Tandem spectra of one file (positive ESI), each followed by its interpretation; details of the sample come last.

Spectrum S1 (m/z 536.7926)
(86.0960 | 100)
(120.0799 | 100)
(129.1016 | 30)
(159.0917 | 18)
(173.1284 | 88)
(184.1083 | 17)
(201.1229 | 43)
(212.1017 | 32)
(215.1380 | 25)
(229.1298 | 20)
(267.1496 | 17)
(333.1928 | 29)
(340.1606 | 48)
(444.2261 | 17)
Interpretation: Low-mass fragments fit 173.1284 C8H17N2O2+, 159.0917 C10H11N2+, 86.0960 C5H12N+. Often a marker: 159.0917 (tryptophan immonium), 86.0960 (leucine or isoleucine immonium); isomers are possible. Eluted at 3.4 min.

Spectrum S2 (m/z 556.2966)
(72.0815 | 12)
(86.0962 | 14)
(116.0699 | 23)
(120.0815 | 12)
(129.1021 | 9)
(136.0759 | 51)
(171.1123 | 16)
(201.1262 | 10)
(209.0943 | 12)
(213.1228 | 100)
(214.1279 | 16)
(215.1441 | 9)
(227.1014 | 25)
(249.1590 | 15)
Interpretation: Likely formula C25H41N5O9 ([M+H]+, ion C25H42N5O9+). This scan alone may not settle the call. Eluted at 3.3 min.
Chance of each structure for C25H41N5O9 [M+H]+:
19% CC(=O)NC(C(=O)NC(C(=O)NC(C(=O)N1CCCC1C(=O)N1CCCC1C(=O)O)C(C)C)C(C)O)C(C)O (in silico)
81% other
Assigned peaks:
249.1590 C14H21N2O2+
227.1014 C8H13N5O3+•
213.1228 C10H17N2O3+
209.0943 C13H11N3+•
171.1123 C8H15N2O2+
136.0759 C8H10NO+
129.1021 C6H13N2O+
120.0815 C8H10N+
116.0699 C5H10NO2+
86.0962 C5H12N+
72.0815 C4H10N+

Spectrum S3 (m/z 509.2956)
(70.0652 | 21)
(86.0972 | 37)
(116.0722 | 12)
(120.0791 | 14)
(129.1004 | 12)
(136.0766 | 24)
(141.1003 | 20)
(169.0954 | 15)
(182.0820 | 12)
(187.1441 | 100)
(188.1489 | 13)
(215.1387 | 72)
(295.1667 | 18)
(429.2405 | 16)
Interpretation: Likely formula C25H40N4O7 ([M+H]+, ion C25H41N4O7+). Eluted at 3.3 min.
Assigned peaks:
215.1387 C10H19N2O3+
187.1441 C9H19N2O2+
182.0820 C9H12NO3+
86.0972 C5H12N+
70.0652 C4H8N+

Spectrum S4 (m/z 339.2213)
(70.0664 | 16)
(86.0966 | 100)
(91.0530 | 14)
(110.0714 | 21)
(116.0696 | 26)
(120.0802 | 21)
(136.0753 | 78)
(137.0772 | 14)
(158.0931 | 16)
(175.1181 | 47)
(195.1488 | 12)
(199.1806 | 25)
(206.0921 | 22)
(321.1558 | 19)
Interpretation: Low-mass fragments fit 136.0753 C8H10NO+, 120.0802 C8H10N+, 110.0714 C5H8N3+, 86.0966 C5H12N+. Often a marker: 136.0753 (tyrosine immonium), 120.0802 (phenylalanine immonium), 110.0714 (histidine immonium); isomers are possible. Eluted at 3.2 min.

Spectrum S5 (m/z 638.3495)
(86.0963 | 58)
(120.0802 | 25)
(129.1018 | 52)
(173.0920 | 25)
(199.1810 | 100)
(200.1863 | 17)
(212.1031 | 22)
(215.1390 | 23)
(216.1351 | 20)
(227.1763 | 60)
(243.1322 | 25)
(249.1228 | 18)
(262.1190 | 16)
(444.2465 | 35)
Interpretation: Likely formula C29H47N7O9 ([M+H]+, ion C29H48N7O9+). This scan alone may not settle the call. Eluted at 3.5 min.
Chance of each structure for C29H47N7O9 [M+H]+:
6% CCC(C)C(NC(=O)C1CCCN1C(=O)CNC(=O)C(NC(=O)C1CCCN1C(=O)C1CCCN1C(=O)CN)C(C)O)C(=O)O (in silico)
4% CC(C)CC(NC(=O)C1CCCN1C(=O)CNC(=O)C(NC(=O)C1CCCN1C(=O)C1CCCN1C(=O)CN)C(C)O)C(=O)O (in silico)
90% other
Assigned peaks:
262.1190 C13H16N3O3+
249.1228 C13H17N2O3+
243.1322 C9H17N5O3+•
215.1390 C10H19N2O3+
212.1031 C9H14N3O3+
199.1810 C11H23N2O+
173.0920 C7H13N2O3+
129.1018 C6H13N2O+
120.0802 C8H10N+
86.0963 C5H12N+

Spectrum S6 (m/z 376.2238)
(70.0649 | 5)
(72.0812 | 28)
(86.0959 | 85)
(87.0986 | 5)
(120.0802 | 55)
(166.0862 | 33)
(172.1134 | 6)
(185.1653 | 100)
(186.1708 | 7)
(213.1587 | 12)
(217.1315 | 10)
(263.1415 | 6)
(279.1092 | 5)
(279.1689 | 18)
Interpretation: Best ion formula, uncertain: C20H30N3O4+. Eluted at 3.6 min.
Assigned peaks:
213.1587 C11H21N2O2+ (C9H9NO2 lost)
185.1653 C10H21N2O+ (C10H9NO3 lost)
166.0862 C9H12NO2+
120.0802 C8H10N+
86.0959 C5H12N+
72.0812 C4H10N+
70.0649 C4H8N+

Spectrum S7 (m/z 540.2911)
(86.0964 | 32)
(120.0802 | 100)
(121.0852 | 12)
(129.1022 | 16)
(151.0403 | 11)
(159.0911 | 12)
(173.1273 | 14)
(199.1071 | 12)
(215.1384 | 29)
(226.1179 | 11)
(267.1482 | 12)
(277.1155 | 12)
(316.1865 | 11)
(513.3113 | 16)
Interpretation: Low-mass fragments fit 159.0911 C10H11N2+, 129.1022 C6H13N2O+, 120.0802 C8H10N+, 86.0964 C5H12N+. Often a marker: 120.0802 (phenylalanine immonium), 86.0964 (leucine or isoleucine immonium); isomers are possible. Eluted at 3.4 min.

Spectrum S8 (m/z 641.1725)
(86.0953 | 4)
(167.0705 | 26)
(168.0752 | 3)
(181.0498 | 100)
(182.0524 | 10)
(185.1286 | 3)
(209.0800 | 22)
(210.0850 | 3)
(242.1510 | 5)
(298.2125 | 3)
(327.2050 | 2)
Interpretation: Best ion formula, uncertain: C28H33O17+. Eluted at 3.7 min.
Assigned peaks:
209.0800 C11H13O4+
181.0498 C9H9O4+
167.0705 C9H11O3+

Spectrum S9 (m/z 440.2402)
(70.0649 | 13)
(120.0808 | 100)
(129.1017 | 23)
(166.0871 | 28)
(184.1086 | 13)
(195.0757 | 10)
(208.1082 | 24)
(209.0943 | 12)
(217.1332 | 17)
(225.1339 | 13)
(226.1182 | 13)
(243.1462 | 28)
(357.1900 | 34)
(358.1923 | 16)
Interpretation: Low-mass fragments fit 120.0808 C8H10N+, 70.0649 C4H8N+. Often a marker: 120.0808 (phenylalanine immonium); isomers are possible. Eluted at 3.8 min.

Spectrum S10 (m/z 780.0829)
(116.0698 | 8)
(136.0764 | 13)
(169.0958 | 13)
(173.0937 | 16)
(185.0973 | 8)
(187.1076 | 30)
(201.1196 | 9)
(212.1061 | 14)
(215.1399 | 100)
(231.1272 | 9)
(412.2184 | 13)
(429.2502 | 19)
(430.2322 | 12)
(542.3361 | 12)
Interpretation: Not annotated. Eluted at 3.7 min.

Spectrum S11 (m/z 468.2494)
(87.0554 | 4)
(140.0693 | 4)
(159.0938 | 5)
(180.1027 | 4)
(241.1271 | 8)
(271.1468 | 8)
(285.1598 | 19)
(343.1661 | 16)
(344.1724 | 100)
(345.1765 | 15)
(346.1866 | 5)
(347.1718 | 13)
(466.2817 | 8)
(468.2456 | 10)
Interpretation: Best ion formula, uncertain: C26H34N3O5+. May be an in-source fragment. Eluted at 3.9 min.
Assigned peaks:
468.2456 C26H34N3O5+ precursor
347.1718 C19H25NO5+•
344.1724 C19H24N2O4+•
343.1661 C19H23N2O4+ (C7H11NO lost)
285.1598 C17H21N2O2+ (C9H13NO3 lost)
180.1027 C10H14NO2+
87.0554 C3H7N2O+

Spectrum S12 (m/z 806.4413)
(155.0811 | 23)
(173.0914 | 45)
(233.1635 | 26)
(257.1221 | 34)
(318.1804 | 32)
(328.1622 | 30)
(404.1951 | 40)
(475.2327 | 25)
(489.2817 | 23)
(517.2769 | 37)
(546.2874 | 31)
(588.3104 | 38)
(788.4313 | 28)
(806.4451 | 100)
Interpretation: Losses from the precursor: H2O to 788.4313. Low-mass fragments fit 173.0914 C7H13N2O3+, 155.0811 C7H11N2O2+. Eluted at 3.4 min.

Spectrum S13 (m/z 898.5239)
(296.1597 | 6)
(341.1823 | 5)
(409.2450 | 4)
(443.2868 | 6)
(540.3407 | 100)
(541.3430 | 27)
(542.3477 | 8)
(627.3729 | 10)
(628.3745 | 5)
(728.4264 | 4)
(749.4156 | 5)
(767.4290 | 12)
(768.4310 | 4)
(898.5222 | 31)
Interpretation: Best ion formula, uncertain: C41H72N9O13+. Eluted at 3.7 min.
Assigned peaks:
898.5222 C41H72N9O13+ precursor
296.1597 C14H22N3O4+

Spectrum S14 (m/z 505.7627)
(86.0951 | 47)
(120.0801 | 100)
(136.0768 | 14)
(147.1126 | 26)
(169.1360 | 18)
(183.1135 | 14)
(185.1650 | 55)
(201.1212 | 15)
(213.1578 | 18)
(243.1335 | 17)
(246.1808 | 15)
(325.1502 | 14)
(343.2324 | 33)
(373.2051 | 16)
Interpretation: Low-mass fragments fit 147.1126 C6H15N2O2+, 120.0801 C8H10N+. Often a marker: 120.0801 (phenylalanine immonium); isomers are possible. Eluted at 3.5 min.

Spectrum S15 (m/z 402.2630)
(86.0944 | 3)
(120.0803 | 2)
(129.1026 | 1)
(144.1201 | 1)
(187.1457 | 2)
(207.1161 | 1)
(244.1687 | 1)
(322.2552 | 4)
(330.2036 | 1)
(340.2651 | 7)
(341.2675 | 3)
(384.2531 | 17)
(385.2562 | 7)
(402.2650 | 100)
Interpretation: Best ion formula, uncertain: C24H36NO4+. This scan alone may not settle the call. Eluted at 3.6 min.

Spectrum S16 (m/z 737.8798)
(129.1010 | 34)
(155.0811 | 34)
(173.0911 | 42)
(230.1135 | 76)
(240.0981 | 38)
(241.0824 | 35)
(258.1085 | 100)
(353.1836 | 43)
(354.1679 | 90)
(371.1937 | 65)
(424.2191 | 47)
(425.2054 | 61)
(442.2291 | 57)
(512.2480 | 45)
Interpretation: Low-mass fragments fit 155.0811 C7H11N2O2+. Eluted at 3.3 min.

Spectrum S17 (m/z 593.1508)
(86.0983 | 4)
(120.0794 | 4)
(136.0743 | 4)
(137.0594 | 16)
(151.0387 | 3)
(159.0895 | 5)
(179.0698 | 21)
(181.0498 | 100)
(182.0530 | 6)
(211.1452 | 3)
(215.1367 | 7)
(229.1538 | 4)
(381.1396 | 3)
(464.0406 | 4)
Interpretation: Best ion formula, uncertain: C27H29O15+. This scan alone may not settle the call. Eluted at 3.8 min.
Assigned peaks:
181.0498 C9H9O4+
179.0698 C10H11O3+
137.0594 C8H9O2+

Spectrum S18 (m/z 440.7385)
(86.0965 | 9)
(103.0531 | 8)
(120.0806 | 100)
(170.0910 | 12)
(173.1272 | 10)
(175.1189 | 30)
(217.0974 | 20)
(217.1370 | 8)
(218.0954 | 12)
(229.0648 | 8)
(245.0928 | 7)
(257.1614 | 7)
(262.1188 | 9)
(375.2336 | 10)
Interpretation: Low-mass fragments fit 120.0806 C8H10N+, 86.0965 C5H12N+. Often a marker: 120.0806 (phenylalanine immonium); isomers are possible. Eluted at 3.5 min.

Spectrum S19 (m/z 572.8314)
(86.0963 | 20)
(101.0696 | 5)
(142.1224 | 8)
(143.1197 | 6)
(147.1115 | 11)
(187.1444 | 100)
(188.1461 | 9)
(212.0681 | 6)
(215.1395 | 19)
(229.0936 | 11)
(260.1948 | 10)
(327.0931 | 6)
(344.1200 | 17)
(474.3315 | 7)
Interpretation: Low-mass fragments fit 142.1224 C8H16NO+, 86.0963 C5H12N+. Eluted at 3.5 min.

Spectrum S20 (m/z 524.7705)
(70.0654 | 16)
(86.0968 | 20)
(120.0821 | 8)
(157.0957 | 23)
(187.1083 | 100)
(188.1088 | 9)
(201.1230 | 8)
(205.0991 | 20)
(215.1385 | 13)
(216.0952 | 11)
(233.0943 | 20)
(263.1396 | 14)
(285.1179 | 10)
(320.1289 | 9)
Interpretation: Low-mass fragments fit 86.0968 C5H12N+, 70.0654 C4H8N+. Often a marker: 86.0968 (leucine or isoleucine immonium), 70.0654 (proline immonium); isomers are possible. Eluted at 3.5 min.

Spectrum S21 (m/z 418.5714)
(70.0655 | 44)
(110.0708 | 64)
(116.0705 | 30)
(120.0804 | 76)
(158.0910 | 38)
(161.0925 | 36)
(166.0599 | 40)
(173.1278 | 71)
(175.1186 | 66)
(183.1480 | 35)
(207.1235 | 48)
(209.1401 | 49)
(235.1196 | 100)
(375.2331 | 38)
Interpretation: Low-mass fragments fit 161.0925 C6H13N2O3+, 120.0804 C8H10N+, 116.0705 C5H10NO2+, 110.0708 C5H8N3+, 70.0655 C4H8N+. Often a marker: 120.0804 (phenylalanine immonium), 110.0708 (histidine immonium), 70.0655 (proline immonium); isomers are possible. Eluted at 3.5 min.

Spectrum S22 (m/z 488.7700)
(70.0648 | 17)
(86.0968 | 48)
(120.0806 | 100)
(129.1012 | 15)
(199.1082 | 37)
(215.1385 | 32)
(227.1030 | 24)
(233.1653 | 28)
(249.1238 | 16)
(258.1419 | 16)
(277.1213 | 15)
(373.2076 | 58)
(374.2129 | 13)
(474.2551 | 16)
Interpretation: Low-mass fragments fit 120.0806 C8H10N+, 86.0968 C5H12N+, 70.0648 C4H8N+. Often a marker: 120.0806 (phenylalanine immonium), 86.0968 (leucine or isoleucine immonium), 70.0648 (proline immonium); isomers are possible. Eluted at 3.4 min.

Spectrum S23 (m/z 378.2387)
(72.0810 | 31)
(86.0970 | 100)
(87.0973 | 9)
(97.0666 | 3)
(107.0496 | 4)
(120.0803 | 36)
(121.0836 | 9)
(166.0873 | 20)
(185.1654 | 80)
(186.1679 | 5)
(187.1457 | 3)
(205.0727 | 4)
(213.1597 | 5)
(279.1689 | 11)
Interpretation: [M+H]+ of C20H31N3O4; a weak lead is Val-Ile-Phe, CCC(C)C(NC(=O)C(N)C(C)C)C(=O)NC(Cc1ccccc1)C(=O)O or something close to it. Class: Polypeptides. Eluted at 3.6 min.
Chance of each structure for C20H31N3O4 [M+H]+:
19% Val-Leu-Phe, CC(C)CC(NC(=O)C(N)C(C)C)C(=O)NC(Cc1ccccc1)C(=O)O
8% Val-Ile-Phe, CCC(C)C(NC(=O)C(N)C(C)C)C(=O)NC(Cc1ccccc1)C(=O)O
73% other
Assigned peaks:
213.1597 C11H21N2O2+ (C9H11NO2 lost)
185.1654 C10H21N2O+ (C10H11NO3 lost)
120.0803 C8H10N+
86.0970 C5H12N+
72.0810 C4H10N+

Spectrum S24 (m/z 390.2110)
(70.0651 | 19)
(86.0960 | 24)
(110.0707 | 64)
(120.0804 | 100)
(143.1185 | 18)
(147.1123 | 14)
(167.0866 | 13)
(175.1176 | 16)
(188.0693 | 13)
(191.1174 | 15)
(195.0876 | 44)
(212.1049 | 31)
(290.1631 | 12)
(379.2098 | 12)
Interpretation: Low-mass fragments fit 147.1123 C6H15N2O2+, 120.0804 C8H10N+, 110.0707 C5H8N3+, 86.0960 C5H12N+, 70.0651 C4H8N+. Often a marker: 120.0804 (phenylalanine immonium), 110.0707 (histidine immonium), 86.0960 (leucine or isoleucine immonium); isomers are possible. Eluted at 3.4 min.

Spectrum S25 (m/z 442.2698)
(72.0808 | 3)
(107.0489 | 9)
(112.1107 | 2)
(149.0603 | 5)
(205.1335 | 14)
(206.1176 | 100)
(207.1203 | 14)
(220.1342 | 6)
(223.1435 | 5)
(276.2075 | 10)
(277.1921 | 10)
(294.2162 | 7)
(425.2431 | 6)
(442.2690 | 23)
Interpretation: Likely formula C25H35N3O4 ([M+H]+, ion C25H36N3O4+). Class: Phenols. Eluted at 3.2 min.
Chance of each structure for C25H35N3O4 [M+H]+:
11% NCCCCN(CCCNC(=O)CCc1ccc(O)cc1)C(=O)CCc1ccc(O)cc1 (in silico)
5% O=C(CCc1ccc(O)cc1)NCCCCNCCCNC(=O)CCc1ccc(O)cc1 (in silico)
84% other
Assigned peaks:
442.2690 C25H36N3O4+ precursor
425.2431 C25H33N2O4+ (NH3 lost)
276.2075 C16H26N3O+ (C9H10O3 lost)
223.1435 C12H19N2O2+
206.1176 C12H16NO2+
205.1335 C12H17N2O+
149.0603 C9H9O2+
107.0489 C7H7O+

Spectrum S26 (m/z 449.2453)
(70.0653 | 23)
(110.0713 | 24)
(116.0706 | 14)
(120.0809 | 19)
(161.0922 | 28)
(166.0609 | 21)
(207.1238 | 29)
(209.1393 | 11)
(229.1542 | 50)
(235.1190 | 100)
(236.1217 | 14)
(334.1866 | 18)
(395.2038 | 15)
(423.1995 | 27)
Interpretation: Likely magnesium adduct ion: MgC17H37N4O8+. Eluted at 3.6 min.

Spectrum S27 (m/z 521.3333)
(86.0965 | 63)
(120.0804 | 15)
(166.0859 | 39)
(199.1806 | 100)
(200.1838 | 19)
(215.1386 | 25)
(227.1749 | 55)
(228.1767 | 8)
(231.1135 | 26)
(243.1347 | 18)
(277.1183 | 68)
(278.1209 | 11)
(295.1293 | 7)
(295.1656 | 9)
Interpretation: Likely formula C27H44N4O6 ([M+H]+, ion C27H45N4O6+). This scan alone may not settle the call. Eluted at 3.7 min.
Assigned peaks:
295.1656 C15H23N2O4+
295.1293 C14H19N2O5+
277.1183 C14H17N2O4+
243.1347 C11H19N2O4+
231.1135 C13H15N2O2+
227.1749 C12H23N2O2+
215.1386 C10H19N2O3+
199.1806 C11H23N2O+
166.0859 C9H12NO2+
120.0804 C8H10N+
86.0965 C5H12N+

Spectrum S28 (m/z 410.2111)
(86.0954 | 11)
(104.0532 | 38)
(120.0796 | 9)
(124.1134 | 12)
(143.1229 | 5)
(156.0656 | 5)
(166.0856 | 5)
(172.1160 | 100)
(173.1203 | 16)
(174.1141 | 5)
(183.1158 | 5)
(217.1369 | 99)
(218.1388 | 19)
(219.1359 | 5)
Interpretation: Likely formula C20H31N3O4S ([M+H]+, ion C20H32N3O4S+). Class: Polypeptides. Eluted at 3.6 min.
Chance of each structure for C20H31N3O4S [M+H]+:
30% Met-Leu-Phe acetate salt, CSCCC(N)C(=O)NC(CC(C)C)C(=O)NC(Cc1ccccc1)C(=O)O
10% Met-Ile-Phe, CCC(C)C(NC(=O)C(N)CCSC)C(=O)NC(Cc1ccccc1)C(=O)O
60% other
Assigned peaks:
217.1369 C10H21N2OS+ (C10H11NO3 lost)
183.1158 C14H15+
172.1160 C9H18NS+
166.0856 C9H12NO2+
156.0656 C7H10NO3+
104.0532 C4H10NS+
86.0954 C5H12N+

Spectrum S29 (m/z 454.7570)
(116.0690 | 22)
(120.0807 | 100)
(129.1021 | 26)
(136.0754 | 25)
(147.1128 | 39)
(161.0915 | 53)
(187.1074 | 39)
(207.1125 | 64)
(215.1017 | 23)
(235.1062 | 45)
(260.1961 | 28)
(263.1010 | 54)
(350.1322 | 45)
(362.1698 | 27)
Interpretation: Low-mass fragments fit 161.0915 C6H13N2O3+, 147.1128 C6H15N2O2+, 136.0754 C8H10NO+, 129.1021 C6H13N2O+, 120.0807 C8H10N+. Often a marker: 136.0754 (tyrosine immonium), 120.0807 (phenylalanine immonium); isomers are possible. Eluted at 3.5 min.

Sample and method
Sample origin: Acinonyx jubatus
MS platform: maXis
Method: C18 positive ESI maXis
Health: healthy
Material: feces
Time: DAY 181
Data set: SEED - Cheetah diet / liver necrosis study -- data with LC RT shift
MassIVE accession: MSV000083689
